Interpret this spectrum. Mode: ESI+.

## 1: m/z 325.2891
[325.2890, 100] C24H37+ precursor
[284.2875, 5]
[283.2826, 25]
[255.2110, 6] C19H27+ (C5H10 lost)
[229.1954, 10] C17H25+ (C7H12 lost)
[215.1795, 11] C16H23+
[201.1639, 8] C15H21+
[175.1482, 6] C13H19+
[173.1325, 6] C13H17+
[163.1483, 10] C12H19+
[161.1325, 8] C12H17+
[159.1170, 7] C12H15+
[149.1325, 9] C11H17+
[147.1169, 6]
[135.1170, 9]
[123.1169, 11]
[121.1013, 10]
[109.1013, 17] C8H13+
[107.0856, 8] C8H11+
[97.1013, 9] C7H13+
[95.0856, 22] C7H11+
[93.0699, 5] C7H9+
[83.0856, 9] C6H11+
[81.0700, 17] C6H9+
[69.0700, 10] C5H9+
[67.0544, 6] C5H7+
[62.0603, 43]
[57.0702, 6] C4H9+
Interpretation: The ion is C24H37+. This ion alone may not settle the call. RT 8.0 min.

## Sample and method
Source: Alternaria
Instrument: Q Exactive
Preparation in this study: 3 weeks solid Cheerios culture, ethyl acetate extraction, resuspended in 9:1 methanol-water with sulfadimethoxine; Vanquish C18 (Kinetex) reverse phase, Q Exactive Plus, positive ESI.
Time: 3 weeks
Material: fungal culture extract
Extract: ethyl acetate
Method: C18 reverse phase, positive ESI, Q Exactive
Data set: Chemical and Genetic Fungal Diversity
